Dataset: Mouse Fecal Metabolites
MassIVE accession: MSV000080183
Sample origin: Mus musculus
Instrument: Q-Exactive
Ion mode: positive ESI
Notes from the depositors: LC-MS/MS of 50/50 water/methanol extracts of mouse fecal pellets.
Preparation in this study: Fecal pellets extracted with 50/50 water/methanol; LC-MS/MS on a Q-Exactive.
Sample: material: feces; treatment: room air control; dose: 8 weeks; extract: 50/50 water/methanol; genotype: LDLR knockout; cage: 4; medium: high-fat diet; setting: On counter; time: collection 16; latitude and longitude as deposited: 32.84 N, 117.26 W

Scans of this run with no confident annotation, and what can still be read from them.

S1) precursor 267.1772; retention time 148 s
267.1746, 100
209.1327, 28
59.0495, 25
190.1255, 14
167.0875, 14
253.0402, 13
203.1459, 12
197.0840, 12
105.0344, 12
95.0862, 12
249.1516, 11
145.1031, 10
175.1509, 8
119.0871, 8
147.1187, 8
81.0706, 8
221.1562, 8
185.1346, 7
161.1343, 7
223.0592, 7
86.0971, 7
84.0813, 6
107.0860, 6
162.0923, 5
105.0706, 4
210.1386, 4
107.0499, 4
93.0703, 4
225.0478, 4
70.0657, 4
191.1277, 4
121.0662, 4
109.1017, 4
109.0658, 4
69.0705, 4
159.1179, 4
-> Fragments with one fitting formula: 109.1017 C8H13+, 107.0860 C8H11+, 107.0499 C7H7O+, 105.0706 C8H9+, 95.0862 C7H11+, 93.0703 C7H9+, 81.0706 C6H9+, 59.0495 C3H7O+. Formula: undetermined. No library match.

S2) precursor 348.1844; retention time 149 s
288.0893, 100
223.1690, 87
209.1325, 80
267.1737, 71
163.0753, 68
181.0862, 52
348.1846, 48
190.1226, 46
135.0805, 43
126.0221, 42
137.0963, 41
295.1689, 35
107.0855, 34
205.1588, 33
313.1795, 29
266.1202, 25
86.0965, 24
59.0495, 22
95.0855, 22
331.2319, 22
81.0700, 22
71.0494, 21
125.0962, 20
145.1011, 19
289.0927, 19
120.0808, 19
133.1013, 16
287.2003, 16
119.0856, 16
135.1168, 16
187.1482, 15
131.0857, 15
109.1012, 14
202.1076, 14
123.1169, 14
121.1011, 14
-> C16H30NO5S+; most likely C16H29NO5S as [M+H]+. No structure assigned. A better scan would help confirm this. Confidence 0.71.

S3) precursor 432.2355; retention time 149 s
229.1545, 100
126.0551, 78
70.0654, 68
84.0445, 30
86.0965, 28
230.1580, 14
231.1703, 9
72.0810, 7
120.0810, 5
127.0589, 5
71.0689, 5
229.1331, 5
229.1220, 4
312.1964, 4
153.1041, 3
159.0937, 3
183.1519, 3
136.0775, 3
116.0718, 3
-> Losses from the precursor: C8H13NO5 to 229.1545. Fragments with one fitting formula: 120.0810 C8H10N+, 86.0965 C5H12N+, 84.0445 C4H6NO+, 72.0810 C4H10N+, 70.0654 C4H8N+. Formula: undetermined. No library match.
